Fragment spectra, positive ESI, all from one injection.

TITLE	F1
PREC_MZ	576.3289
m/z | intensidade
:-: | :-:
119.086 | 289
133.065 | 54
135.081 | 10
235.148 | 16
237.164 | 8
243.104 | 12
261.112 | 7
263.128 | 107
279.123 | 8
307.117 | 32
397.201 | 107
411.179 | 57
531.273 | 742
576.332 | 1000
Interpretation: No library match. Formula candidates: C35H46NO6+ (100% of fragment height); C28H51NO9P+ (100% of fragment height). Precursor loses C2H7N to 531.273. Low-mass fragments fit 119.086 C9H11+. tR 2.2 min.

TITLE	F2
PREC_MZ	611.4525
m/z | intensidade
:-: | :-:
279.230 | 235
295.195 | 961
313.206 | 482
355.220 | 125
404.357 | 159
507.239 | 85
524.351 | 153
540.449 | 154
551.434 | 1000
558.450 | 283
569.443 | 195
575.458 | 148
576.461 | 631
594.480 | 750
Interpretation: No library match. Formula: undetermined. Precursor loses C2H2O to 569.443, C2H4O2 to 551.434. tR 2.4 min.

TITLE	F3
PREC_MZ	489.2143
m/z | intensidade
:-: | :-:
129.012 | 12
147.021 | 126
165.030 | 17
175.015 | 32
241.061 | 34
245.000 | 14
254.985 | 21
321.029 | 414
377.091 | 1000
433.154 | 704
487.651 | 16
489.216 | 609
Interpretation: Best ion formula, uncertain: C23H39O7P2+. Another ion of the same compound would help confirm this. tR 2.2 min.
Annotated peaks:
  m/z 489.216 C23H39O7P2+ precursor
  m/z 433.154 C19H31O7P2+ loss of C4H8
  m/z 377.091 C15H23O7P2+
  m/z 321.029 C11H15O7P2+
  m/z 147.021 C5H8O3P+

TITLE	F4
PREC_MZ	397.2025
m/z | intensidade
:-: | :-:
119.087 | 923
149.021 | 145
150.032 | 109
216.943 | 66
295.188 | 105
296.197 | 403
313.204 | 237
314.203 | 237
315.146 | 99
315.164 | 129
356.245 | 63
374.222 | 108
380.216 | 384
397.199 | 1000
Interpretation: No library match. Formula: undetermined. Low-mass fragments fit 119.087 C9H11+. tR 2.3 min.

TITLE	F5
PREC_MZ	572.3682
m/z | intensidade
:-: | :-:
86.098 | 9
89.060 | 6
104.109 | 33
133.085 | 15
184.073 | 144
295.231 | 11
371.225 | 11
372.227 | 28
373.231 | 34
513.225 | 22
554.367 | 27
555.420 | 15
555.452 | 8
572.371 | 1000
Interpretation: Likely formula C30H54NO7P ([M+H]+, ion C30H55NO7P+). Likely class: Glycerophospholipids. tR 1.9 min.
Annotated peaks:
  m/z 572.371 C30H55NO7P+ precursor
  m/z 184.073 C5H15NO4P+
  m/z 86.098 C5H12N+

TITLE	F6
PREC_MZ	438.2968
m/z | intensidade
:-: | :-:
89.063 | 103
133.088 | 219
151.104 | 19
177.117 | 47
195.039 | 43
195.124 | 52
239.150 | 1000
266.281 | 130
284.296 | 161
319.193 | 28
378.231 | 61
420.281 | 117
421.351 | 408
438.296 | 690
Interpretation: Ion formula C21H45NO6P+; adduct and structure open. This scan alone may not settle the call. tR 2.1 min.

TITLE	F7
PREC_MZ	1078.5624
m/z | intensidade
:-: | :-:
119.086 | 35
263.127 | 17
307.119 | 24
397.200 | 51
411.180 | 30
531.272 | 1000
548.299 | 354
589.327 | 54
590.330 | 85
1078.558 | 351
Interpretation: Best ion formula, uncertain: C66H80NO12+. Another ion of the same compound would help confirm this. Some main peaks are unassigned, so the spectrum may be mixed. tR 2.3 min.

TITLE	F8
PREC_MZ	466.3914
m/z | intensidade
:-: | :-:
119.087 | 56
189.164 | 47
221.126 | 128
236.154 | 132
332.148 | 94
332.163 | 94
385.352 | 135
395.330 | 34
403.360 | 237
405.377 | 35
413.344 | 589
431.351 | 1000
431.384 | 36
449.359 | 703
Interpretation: Best ion formula, uncertain: C28H52NO4+. tR 2.4 min.
Annotated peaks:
  m/z 431.351 C28H47O3+ loss of H2O + NH3
  m/z 413.344 C28H45O2+ loss of 2 H2O + NH3
  m/z 403.360 C27H47O2+ loss of CH5NO2
  m/z 189.164 C14H21+
  m/z 119.087 C9H11+
Ranked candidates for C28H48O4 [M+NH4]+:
  CC(C)CCCC(C)C1CCC2C(CC(=O)O)C(C3(C)CCC(O)CC3=O)CCC2(C)C1: 21%
  CC=CCC1C(CC)C=CC(CCCCCCCC(=O)O)C1CCCCCCCC(=O)O: 3%
  none of these: 76%

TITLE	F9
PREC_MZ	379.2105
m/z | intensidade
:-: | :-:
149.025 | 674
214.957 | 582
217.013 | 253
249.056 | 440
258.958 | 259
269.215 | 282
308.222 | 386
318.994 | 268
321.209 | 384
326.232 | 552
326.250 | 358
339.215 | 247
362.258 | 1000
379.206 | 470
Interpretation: Best ion formula, uncertain: C21H31O6+. The call may need more than this one scan. Some main peaks are unassigned, so the spectrum may be mixed. tR 2.4 min.

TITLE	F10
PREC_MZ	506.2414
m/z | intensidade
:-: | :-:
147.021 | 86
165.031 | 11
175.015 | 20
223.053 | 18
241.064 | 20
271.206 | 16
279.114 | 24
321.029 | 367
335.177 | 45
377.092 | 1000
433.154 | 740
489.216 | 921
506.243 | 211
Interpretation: Likely formula C23H38O7P2 ([M+NH4]+, ion C23H42NO7P2+). tR 2.2 min.
Annotated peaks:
  m/z 506.243 C23H42NO7P2+ precursor
  m/z 489.216 C23H39O7P2+ loss of NH3
  m/z 433.154 C19H31O7P2+ loss of C4H11N
  m/z 377.092 C15H23O7P2+
  m/z 321.029 C11H15O7P2+
  m/z 147.021 C5H8O3P+
Ranked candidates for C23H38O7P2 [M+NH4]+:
  CC(C)(C)c1cc(C(C)(C)C)c(OP2OCC3(CO2)COP(=O)(O)OC3)c(C(C)(C)C)c1 (in silico): 18%
  none of these: 82%

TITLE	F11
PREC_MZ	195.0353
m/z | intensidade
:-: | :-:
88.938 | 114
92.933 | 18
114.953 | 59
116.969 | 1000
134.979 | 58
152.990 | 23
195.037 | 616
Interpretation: Likely inorganic or metal-containing ion. tR 2.1 min.

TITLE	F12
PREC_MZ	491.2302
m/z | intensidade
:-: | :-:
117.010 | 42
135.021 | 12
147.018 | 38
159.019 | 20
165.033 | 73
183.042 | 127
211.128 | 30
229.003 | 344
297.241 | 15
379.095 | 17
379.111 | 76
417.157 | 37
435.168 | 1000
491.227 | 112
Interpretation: Best ion formula, uncertain: C23H41O7P2+. Likely class: Benzene and substituted derivatives. tR 2.0 min.
Annotated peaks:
  m/z 435.168 C19H33O7P2+ loss of C4H8
  m/z 229.003 C5H11O6P2+
  m/z 165.033 C5H10O4P+

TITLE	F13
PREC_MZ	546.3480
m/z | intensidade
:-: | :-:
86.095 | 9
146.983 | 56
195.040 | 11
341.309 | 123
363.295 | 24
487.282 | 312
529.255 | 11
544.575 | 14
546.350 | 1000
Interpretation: Likely the lipid LPC 18:0 (C26H54NO7P, [M+Na]+). tR 2.4 min.
Annotated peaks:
  m/z 546.350 C26H54NNaO7P+ precursor
  m/z 487.282 C23H45NaO7P+ loss of C3H9N
  m/z 341.309 C24H39N+•
  m/z 146.983 C2H5NaO4P+

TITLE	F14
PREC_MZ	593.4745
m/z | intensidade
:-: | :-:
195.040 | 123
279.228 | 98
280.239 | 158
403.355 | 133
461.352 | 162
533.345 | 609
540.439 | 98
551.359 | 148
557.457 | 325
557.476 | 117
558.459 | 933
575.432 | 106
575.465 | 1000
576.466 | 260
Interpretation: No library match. Formula: undetermined. Precursor loses H2O to 575.465, 2 H2O to 557.457. tR 1.9 min.

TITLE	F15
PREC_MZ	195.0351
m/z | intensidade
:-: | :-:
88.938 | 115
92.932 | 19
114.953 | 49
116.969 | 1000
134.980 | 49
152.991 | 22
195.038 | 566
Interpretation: Likely inorganic or metal-containing ion. tR 2.5 min.

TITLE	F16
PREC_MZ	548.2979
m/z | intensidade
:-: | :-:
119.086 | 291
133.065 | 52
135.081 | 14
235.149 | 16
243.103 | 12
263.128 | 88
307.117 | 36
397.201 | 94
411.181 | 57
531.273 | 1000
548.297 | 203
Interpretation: Likely formula C33H38O6 ([M+NH4]+, ion C33H42NO6+). tR 2.4 min.
Annotated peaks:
  m/z 548.297 C33H42NO6+ precursor
  m/z 531.273 C33H39O6+ loss of NH3
  m/z 411.181 C24H27O6+
  m/z 397.201 C24H29O5+
  m/z 263.128 C15H19O4+
  m/z 133.065 C9H9O+
  m/z 119.086 C9H11+

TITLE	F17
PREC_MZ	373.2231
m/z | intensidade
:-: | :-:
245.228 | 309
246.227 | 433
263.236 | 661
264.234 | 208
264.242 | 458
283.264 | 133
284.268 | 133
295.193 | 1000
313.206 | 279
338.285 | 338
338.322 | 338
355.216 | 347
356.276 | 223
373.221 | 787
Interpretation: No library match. Formula: undetermined. Precursor loses H2O to 355.216, C2H4O2 to 313.206. tR 2.3 min.

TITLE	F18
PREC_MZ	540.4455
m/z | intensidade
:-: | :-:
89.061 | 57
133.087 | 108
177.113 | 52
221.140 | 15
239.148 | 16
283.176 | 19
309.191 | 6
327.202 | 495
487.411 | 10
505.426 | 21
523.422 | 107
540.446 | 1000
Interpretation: Likely formula C28H58O8 ([M+NH4]+, ion C28H62NO8+). tR 2.5 min.
Annotated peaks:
  m/z 540.446 C28H62NO8+ precursor
  m/z 523.422 C28H59O8+ loss of NH3
  m/z 327.202 C14H31O8+
Ranked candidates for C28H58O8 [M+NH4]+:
  CCCCCCCCCCCCCCOCCOCCOCCOCCOCCOCCOCCO: 26%
  CCCCCCCCCCCCC(C)OCCOCCOCCOCCOCCOCCOCCO (in silico): 6%
  none of these: 68%

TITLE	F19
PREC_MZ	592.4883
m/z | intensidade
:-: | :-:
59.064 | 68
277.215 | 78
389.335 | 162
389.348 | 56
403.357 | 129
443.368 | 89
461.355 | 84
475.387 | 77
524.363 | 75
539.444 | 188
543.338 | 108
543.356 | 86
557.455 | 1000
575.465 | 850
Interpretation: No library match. Formula: undetermined. Precursor loses NH3 to 575.465, H2O + NH3 to 557.455. tR 2.5 min.

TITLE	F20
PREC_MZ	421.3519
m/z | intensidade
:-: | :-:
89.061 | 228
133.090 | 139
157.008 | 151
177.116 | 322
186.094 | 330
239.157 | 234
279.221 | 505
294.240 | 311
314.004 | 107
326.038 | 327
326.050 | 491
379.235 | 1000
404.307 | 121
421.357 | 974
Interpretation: Best ion formula, uncertain: C23H49O6+. This scan alone may not settle the call. tR 2.3 min.

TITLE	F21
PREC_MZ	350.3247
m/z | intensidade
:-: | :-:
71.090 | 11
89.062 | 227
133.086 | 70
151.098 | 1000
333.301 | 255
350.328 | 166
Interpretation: [M+NH4]+ of C19H40O4; a weak lead is 2-[2-(2-tridecoxyethoxy)ethoxy]ethanol, CCCCCCCCCCCCCOCCOCCOCCO or something close to it. Likely class: Organooxygen compounds. tR 2.3 min.
Annotated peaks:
  m/z 350.328 C19H44NO4+ precursor
  m/z 333.301 C19H41O4+ loss of NH3
  m/z 151.098 C6H15O4+
Ranked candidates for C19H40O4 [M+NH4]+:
  2-[2-(2-tridecoxyethoxy)ethoxy]ethanol, CCCCCCCCCCCCCOCCOCCOCCO: 51%
  none of these: 49%

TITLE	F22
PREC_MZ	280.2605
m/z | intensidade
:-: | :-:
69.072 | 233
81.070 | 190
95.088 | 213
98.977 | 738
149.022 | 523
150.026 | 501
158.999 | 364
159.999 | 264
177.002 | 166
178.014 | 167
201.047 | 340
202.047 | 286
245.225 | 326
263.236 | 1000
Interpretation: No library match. Formula: undetermined. Precursor loses NH3 to 263.236, H2O + NH3 to 245.225. tR 2.2 min.

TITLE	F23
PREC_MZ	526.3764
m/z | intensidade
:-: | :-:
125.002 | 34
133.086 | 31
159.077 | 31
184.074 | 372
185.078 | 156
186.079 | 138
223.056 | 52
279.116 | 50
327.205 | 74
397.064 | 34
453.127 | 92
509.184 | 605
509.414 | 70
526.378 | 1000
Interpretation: Best ion formula, uncertain: C26H55NO7P+. What was isolated is the M+2 isotope of that ion. tR 2.3 min.

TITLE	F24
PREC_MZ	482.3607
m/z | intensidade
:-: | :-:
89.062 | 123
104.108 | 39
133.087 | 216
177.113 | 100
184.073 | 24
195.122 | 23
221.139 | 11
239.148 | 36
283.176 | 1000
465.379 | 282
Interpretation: Best ion formula, uncertain: C24H53NO6P+. tR 2.1 min.

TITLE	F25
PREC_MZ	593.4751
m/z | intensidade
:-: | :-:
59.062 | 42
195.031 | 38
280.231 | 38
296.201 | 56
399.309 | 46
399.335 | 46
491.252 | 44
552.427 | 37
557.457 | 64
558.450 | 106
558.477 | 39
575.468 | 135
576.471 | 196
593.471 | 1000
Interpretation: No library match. Formula: undetermined. Precursor loses H2O to 575.468, 2 H2O to 557.457. tR 2.4 min.

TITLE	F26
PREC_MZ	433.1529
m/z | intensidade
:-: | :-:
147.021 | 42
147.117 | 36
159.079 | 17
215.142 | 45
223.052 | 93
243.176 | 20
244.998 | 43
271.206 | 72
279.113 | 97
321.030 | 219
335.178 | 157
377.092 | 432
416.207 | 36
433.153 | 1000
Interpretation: Best ion formula, uncertain: C24H27NaO4P+. Another ion of the same compound would help confirm this. tR 2.2 min.
Annotated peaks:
  m/z 433.153 C24H27NaO4P+ precursor
  m/z 377.092 C20H19NaO4P+ loss of C4H8
  m/z 321.030 C16H11NaO4P+
  m/z 279.113 C13H21NaO3P+
  m/z 244.998 C10H7NaO4P+
  m/z 243.176 C17H23O+
  m/z 147.117 C11H15+

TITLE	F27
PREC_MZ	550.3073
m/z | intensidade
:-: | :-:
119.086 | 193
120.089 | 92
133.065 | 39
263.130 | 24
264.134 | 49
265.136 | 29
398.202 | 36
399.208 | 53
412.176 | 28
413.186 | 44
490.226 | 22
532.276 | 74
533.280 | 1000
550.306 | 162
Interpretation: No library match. Formula candidates: C32H41FN3O4+ (88% of fragment height). Low-mass fragments fit 119.086 C9H11+. tR 2.2 min.

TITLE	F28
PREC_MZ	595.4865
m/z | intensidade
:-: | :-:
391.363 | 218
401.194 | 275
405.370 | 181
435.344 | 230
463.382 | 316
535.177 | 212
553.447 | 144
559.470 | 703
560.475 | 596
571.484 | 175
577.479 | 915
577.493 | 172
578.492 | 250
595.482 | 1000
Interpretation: Best ion formula, uncertain: C36H67O6+. This scan alone may not settle the call. tR 2.3 min.

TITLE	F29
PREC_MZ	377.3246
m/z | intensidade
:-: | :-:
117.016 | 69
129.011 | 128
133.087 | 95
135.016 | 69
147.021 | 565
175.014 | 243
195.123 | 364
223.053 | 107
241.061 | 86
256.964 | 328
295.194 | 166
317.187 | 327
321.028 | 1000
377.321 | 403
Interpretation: Best ion formula, uncertain: C21H45O5+. tR 2.3 min.

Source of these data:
Organism: Homo sapiens
This injection: treatment: aromatase inhibitor therapy; material: serum; clinical group: no significant arthralgia, stayed on therapy; method: positive mode; time: 3 months
Project: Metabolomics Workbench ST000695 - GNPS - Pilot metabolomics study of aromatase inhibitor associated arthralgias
